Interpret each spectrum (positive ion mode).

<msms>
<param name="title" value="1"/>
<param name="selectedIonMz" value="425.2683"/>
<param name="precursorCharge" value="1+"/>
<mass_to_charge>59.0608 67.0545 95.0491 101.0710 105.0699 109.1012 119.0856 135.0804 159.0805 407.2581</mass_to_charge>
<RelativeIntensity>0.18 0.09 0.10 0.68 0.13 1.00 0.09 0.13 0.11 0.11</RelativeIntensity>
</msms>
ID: Likely formula C27H36O4 ([M+H]+, ion C27H37O4+). tR 253 s.

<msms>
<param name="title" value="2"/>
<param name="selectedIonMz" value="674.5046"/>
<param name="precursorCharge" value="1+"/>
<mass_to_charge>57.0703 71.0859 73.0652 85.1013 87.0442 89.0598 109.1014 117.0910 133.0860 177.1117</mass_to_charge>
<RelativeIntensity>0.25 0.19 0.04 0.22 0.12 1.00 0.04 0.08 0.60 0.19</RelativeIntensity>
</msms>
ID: Tentatively CCCCCCCCCCCOCCOCCOCCOCCOCCOCCOCCOCCOCCOCCOCCO or a related isomer (C33H68O12, [M+NH4]+). tR 277 s.
Structure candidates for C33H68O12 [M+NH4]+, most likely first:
- CCCCCCCCCCCOCCOCCOCCOCCOCCOCCOCCOCCOCCOCCOCCO 0.66
- none of these 0.34

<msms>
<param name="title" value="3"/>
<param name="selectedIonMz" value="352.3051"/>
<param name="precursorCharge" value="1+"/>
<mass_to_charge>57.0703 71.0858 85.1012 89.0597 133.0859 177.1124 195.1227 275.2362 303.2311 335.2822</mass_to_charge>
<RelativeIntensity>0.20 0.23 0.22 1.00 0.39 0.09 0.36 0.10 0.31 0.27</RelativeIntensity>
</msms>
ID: Tentatively 2-[2-[2-(2-decoxyethoxy)ethoxy]ethoxy]ethanol, CCCCCCCCCCOCCOCCOCCOCCO or a related isomer (C18H38O5, [M+NH4]+). tR 264 s.
Structure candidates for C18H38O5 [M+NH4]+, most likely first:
- 2-[2-[2-(2-decoxyethoxy)ethoxy]ethoxy]ethanol, CCCCCCCCCCOCCOCCOCCOCCO 0.35
- none of these 0.65

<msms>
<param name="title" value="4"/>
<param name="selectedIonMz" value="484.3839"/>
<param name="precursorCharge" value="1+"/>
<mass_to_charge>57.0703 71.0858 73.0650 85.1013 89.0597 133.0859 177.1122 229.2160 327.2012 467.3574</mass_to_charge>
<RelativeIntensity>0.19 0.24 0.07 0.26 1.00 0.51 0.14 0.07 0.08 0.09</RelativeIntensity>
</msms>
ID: Tentatively CCCCCCCCCCOCCOCCOCCOCCOCCOCCOCCO or a related isomer (C24H50O8, [M+NH4]+). Likely class: Organooxygen compounds. tR 263 s.
Structure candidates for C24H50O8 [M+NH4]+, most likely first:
- CCCCCCCCCCOCCOCCOCCOCCOCCOCCOCCO 0.68
- none of these 0.32

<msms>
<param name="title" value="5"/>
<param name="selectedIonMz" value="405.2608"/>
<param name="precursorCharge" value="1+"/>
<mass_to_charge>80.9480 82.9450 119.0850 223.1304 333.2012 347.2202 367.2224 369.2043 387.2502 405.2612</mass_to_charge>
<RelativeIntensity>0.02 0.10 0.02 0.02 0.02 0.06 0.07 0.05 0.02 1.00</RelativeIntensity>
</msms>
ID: Likely formula C22H38O5 ([M+Na]+, ion C22H38NaO5+). tR 274 s.

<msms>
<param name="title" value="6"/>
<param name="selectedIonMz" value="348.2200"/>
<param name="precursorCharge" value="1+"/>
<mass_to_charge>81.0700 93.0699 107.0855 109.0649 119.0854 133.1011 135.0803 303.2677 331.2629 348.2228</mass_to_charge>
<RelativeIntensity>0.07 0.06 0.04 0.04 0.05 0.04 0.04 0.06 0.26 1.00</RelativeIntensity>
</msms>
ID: Fragments with one fitting formula: 119.0854 C9H11+, 109.0649 C7H9O+, 107.0855 C8H11+, 93.0699 C7H9+, 81.0700 C6H9+. tR 253 s.

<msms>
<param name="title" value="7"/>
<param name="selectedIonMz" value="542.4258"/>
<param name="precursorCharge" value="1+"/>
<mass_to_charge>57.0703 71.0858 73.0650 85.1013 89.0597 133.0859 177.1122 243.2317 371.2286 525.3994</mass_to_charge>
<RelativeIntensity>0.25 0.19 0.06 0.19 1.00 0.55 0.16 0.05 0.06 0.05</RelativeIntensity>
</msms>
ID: Tentatively CCCCCCCCCCCOCCOCCOCCOCCOCCOCCOCCOCCO or a related isomer (C27H56O9, [M+NH4]+). Likely class: Organooxygen compounds. tR 279 s.
Structure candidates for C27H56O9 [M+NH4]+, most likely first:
- CCCCCCCCCCCOCCOCCOCCOCCOCCOCCOCCOCCO 0.61
- none of these 0.39

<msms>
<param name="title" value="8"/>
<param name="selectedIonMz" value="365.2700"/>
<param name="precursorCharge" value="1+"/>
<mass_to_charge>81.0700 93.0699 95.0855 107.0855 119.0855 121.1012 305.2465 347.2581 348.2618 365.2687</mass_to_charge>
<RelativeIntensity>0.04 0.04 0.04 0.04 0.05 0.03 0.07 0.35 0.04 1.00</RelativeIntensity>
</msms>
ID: Likely formula C22H36O4 ([M+H]+, ion C22H37O4+). tR 271 s.

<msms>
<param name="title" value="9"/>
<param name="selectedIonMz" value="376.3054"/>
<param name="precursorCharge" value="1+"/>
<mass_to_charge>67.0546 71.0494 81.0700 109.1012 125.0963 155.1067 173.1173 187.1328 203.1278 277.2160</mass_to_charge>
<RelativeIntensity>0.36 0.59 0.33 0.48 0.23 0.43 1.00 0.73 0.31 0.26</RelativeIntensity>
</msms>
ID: Likely formula C20H38O5 ([M+NH4]+, ion C20H42NO5+). tR 246 s.

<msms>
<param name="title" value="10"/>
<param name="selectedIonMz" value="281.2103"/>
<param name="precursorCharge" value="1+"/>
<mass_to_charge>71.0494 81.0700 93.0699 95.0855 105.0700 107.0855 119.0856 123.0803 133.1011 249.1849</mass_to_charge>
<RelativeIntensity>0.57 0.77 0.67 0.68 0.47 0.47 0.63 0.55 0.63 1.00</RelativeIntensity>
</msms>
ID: A weak lead: FA 16:3;O methyl ester, C17H28O3, [M+H]+. tR 247 s.

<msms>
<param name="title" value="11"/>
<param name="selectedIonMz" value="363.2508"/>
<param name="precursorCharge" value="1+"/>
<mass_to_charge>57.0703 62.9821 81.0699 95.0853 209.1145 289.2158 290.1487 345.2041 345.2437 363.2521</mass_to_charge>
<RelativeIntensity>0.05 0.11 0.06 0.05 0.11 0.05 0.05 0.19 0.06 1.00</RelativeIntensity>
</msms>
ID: Best ion formula, uncertain: C22H35O4+. This scan alone may not settle the call. tR 259 s.

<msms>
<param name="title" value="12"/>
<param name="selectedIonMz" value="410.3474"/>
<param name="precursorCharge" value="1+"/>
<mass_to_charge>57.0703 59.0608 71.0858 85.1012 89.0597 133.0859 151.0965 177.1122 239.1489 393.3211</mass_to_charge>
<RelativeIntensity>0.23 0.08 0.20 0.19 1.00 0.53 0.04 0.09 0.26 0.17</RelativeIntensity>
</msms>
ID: Tentatively 2-[2-[2-[2-(2-undecoxyethoxy)ethoxy]ethoxy]ethoxy]ethanol, CCCCCCCCCCCOCCOCCOCCOCCOCCO or a related isomer (C21H44O6, [M+NH4]+). tR 279 s.
Structure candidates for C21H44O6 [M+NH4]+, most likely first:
- 2-[2-[2-[2-(2-undecoxyethoxy)ethoxy]ethoxy]ethoxy]ethanol, CCCCCCCCCCCOCCOCCOCCOCCOCCO 0.57
- CC(C)CCCCCCCCOCCOCCOCCOCCOCCO 0.06
- CCCCCCCC(C)CCOCCOCCOCCOCCOCCO 0.05
- CCC(C)CCCCCCCOCCOCCOCCOCCOCCO 0.05
- none of these 0.27

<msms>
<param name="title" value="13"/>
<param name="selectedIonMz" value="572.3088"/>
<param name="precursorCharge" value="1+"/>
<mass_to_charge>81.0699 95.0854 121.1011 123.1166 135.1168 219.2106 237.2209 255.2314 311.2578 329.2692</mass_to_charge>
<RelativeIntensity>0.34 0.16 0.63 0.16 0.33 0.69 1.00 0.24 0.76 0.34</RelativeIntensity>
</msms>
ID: Probably SQMG 16:1, C25H46O11S, as [M+NH4]+. tR 243 s.

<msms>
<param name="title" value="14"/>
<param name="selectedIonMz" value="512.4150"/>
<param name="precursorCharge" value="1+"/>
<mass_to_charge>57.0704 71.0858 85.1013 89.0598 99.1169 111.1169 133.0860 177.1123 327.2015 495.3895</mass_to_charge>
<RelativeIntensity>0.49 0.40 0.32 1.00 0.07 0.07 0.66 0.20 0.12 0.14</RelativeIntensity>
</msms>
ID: Tentatively Dodecylheptaglycol, CCCCCCCCCCCCOCCOCCOCCOCCOCCOCCOCCO or a related isomer (C26H54O8, [M+NH4]+). tR 279 s.
Structure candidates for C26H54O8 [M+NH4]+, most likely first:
- Dodecylheptaglycol, CCCCCCCCCCCCOCCOCCOCCOCCOCCOCCOCCO 0.54
- none of these 0.46

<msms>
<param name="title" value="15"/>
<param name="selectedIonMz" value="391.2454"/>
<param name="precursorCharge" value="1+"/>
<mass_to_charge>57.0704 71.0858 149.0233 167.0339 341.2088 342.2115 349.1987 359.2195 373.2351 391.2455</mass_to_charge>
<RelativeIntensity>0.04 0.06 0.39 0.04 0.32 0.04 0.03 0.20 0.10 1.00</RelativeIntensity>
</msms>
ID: Likely formula C21H36O5 ([M+Na]+, ion C21H36NaO5+). tR 246 s.

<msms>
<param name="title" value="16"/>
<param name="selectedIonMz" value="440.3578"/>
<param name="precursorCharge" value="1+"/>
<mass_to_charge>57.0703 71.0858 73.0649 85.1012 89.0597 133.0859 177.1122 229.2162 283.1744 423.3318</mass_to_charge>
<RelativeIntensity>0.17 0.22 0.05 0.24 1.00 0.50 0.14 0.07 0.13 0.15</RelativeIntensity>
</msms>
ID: Tentatively CCCCCCCCCCOCCOCCOCCOCCOCCOCCO or a related isomer (C22H46O7, [M+NH4]+). tR 264 s.
Structure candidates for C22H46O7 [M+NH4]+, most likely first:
- CCCCCCCCCCOCCOCCOCCOCCOCCOCCO 0.64
- CC(C)CCCCCCCOCCOCCOCCOCCOCCOCCO 0.06
- none of these 0.30

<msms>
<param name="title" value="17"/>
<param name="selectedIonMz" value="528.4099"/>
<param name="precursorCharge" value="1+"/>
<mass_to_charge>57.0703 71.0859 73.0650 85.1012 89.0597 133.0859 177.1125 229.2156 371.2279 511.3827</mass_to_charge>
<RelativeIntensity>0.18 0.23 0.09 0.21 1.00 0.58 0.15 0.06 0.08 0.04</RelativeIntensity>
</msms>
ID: Likely CCCCCCCCCCOCCOCCOCCOCCOCCOCCOCCOCCO or a close isomer (C26H54O9, [M+NH4]+). tR 264 s.
Structure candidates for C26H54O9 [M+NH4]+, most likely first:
- CCCCCCCCCCOCCOCCOCCOCCOCCOCCOCCOCCO 0.71
- none of these 0.29

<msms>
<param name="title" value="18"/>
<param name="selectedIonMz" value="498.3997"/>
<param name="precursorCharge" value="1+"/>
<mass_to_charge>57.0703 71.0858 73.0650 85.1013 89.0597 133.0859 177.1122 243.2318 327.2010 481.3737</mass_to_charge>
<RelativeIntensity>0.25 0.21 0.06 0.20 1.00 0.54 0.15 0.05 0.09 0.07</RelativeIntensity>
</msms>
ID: Tentatively CCCCCCCCCCCOCCOCCOCCOCCOCCOCCOCCO or a related isomer (C25H52O8, [M+NH4]+). tR 278 s.
Structure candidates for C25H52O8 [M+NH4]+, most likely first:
- CCCCCCCCCCCOCCOCCOCCOCCOCCOCCOCCO 0.55
- none of these 0.45

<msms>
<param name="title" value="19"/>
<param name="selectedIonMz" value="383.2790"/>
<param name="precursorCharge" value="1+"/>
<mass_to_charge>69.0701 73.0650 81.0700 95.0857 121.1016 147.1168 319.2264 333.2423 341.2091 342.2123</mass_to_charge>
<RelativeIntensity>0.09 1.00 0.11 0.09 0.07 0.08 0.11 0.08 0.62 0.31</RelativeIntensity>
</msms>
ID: Best ion formula, uncertain: C22H39O5+. tR 272 s.
Structure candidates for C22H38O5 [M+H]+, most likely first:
- misoprostol, CCCCC(C)(O)CC=CC1C(O)CC(=O)C1CCCCCCC(=O)OC 0.10
- CCC(OC)C(C)C1OC1C(O)C(C)C=CC=C(C)C1OCCCC1OC 0.04
- CC(=O)OCC(=CCCC(C)=CCO)CCCC(C)C1CC(O)C(C)(C)O1 0.03
- none of these 0.83

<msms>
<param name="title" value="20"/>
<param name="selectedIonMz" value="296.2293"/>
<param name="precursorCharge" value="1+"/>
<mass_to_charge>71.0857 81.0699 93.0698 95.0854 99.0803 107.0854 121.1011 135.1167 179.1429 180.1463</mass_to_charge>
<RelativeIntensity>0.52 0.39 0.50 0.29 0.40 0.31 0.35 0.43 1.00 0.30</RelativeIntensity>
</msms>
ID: A weak lead: FA 18:3;O, C18H30O3, [M+H]+. The selected precursor is its M+1 isotope peak. tR 268 s.

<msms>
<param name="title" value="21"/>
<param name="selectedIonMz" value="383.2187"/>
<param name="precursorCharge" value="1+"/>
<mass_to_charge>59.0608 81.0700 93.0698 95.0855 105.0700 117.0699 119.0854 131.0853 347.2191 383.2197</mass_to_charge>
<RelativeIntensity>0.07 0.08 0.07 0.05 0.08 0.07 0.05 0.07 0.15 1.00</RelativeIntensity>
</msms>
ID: Likely formula C22H32O4 ([M+Na]+, ion C22H32NaO4+). tR 250 s.
Structure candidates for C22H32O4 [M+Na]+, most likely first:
- Iloprost, CC#CCC(C)C(O)C=CC1C(O)CC2CC(=CCCCC(=O)O)CC21 0.46
- none of these 0.54

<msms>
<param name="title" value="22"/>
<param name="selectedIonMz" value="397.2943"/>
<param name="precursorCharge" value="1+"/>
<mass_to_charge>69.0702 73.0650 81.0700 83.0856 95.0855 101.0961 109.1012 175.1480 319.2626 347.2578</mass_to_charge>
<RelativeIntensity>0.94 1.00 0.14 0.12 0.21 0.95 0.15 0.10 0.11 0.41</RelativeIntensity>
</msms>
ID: Likely formula C23H40O5 ([M+H]+, ion C23H41O5+). Likely class: Prenol lipids. tR 257 s.

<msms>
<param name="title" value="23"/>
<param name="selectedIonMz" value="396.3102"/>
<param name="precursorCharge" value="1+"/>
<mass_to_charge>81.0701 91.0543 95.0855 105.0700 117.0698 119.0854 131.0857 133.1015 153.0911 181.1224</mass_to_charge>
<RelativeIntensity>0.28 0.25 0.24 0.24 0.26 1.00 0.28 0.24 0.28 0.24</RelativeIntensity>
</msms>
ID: Best ion formula, uncertain: C23H42NO4+. tR 272 s.

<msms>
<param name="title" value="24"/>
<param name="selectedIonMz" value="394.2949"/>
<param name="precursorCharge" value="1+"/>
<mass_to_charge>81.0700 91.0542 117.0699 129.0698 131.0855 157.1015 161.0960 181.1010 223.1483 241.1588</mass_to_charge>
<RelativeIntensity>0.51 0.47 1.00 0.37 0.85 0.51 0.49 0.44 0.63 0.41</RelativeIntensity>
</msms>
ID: Best ion formula, uncertain: C23H40NO4+. tR 269 s.

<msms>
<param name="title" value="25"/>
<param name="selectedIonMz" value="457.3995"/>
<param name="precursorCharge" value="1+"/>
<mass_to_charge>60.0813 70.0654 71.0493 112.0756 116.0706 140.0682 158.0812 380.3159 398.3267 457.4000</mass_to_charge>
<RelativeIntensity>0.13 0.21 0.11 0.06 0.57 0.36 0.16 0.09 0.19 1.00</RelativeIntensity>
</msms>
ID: Neutral losses: C3H9N to 398.3267. Fragments with one fitting formula: 158.0812 C7H12NO3+, 116.0706 C5H10NO2+, 71.0493 C4H7O+, 70.0654 C4H8N+, 60.0813 C3H10N+. Often a marker: 70.0654 (proline immonium); isomers are possible. tR 258 s.

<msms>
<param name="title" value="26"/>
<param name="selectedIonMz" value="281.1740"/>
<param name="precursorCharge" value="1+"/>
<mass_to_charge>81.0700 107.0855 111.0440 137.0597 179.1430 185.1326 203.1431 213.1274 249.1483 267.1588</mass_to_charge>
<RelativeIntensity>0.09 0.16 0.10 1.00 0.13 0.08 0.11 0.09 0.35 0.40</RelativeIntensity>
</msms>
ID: Likely formula C16H24O4 ([M+H]+, ion C16H25O4+). tR 255 s.

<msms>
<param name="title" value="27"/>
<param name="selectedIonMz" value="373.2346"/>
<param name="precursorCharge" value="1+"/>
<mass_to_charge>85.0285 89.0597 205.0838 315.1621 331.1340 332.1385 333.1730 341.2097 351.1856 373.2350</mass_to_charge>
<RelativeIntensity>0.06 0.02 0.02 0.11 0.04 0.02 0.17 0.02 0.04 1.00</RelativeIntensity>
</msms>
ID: Best ion formula, uncertain: C23H33O4+. This scan alone may not settle the call. tR 250 s.

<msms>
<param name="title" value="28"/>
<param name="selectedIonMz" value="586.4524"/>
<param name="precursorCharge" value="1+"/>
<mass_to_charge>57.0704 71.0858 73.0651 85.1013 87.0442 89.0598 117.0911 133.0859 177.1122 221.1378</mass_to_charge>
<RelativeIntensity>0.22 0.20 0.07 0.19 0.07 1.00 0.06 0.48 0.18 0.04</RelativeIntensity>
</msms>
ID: Tentatively CCCCCCCCCCCOCCOCCOCCOCCOCCOCCOCCOCCOCCO or a related isomer (C29H60O10, [M+NH4]+). tR 278 s.
Structure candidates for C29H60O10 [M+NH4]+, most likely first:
- CCCCCCCCCCCOCCOCCOCCOCCOCCOCCOCCOCCOCCO 0.62
- none of these 0.38

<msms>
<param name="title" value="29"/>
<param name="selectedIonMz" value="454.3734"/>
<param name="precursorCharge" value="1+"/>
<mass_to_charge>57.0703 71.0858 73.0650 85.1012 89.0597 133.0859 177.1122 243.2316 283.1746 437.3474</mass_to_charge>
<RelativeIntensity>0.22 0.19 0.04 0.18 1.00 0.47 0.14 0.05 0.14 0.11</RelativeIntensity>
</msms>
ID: Tentatively CCCCCCCCCCCOCCOCCOCCOCCOCCOCCO or a related isomer (C23H48O7, [M+NH4]+). tR 279 s.
Structure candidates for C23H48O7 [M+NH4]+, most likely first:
- CCCCCCCCCCCOCCOCCOCCOCCOCCOCCO 0.67
- none of these 0.33

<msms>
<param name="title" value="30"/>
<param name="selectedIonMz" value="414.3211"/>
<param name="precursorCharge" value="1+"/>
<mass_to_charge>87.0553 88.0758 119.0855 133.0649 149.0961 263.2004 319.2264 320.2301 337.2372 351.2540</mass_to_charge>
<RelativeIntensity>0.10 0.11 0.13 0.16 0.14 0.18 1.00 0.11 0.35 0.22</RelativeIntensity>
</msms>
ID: Best ion formula, uncertain: C23H44NO5+. tR 246 s.

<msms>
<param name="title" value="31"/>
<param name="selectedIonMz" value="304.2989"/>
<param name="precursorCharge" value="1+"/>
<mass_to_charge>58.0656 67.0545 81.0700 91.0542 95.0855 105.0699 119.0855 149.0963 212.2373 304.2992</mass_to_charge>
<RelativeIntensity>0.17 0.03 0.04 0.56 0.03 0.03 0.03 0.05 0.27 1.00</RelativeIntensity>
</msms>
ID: Tentatively Benzododecinium, CCCCCCCCCCCC[N+](C)(C)Cc1ccccc1 or a related isomer (C21H38N, [M]+). Likely class: Benzene and substituted derivatives. tR 258 s.
Structure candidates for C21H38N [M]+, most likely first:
- Benzododecinium, CCCCCCCCCCCC[N+](C)(C)Cc1ccccc1 0.65
- none of these 0.35

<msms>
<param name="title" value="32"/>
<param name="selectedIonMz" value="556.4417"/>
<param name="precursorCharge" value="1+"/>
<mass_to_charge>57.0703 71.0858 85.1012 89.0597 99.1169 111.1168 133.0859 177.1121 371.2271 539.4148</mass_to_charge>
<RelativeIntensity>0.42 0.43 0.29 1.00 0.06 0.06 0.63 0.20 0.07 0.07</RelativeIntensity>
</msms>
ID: Likely Octaethylene glycol monododecyl ether, CCCCCCCCCCCCOCCOCCOCCOCCOCCOCCOCCOCCO or a close isomer (C28H58O9, [M+NH4]+). tR 280 s.
Structure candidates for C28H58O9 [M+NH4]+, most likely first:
- Octaethylene glycol monododecyl ether, CCCCCCCCCCCCOCCOCCOCCOCCOCCOCCOCCOCCO 0.74
- none of these 0.26

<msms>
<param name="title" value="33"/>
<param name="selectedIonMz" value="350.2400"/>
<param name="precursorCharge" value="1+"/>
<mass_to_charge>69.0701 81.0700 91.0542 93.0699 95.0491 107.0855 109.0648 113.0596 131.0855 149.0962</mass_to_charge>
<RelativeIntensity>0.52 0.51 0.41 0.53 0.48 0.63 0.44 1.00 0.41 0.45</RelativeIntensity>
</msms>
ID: Best ion formula, uncertain: C21H33O4+. The selected precursor is its M+1 isotope peak. tR 262 s.

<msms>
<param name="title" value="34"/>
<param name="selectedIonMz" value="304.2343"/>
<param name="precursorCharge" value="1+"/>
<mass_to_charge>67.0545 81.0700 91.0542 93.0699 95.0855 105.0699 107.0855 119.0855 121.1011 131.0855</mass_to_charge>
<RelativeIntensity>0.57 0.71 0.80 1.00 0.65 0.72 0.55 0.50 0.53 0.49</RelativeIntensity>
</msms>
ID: Best ion formula, uncertain: C20H31O2+. The selected precursor is its M+1 isotope peak. tR 273 s.

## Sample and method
Source given for the study: environmental samples
Mass spectrometer: Q Exactive
Preparation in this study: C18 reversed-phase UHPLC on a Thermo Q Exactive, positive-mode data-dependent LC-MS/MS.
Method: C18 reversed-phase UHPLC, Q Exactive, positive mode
Project: EMP 500 Metabolomics
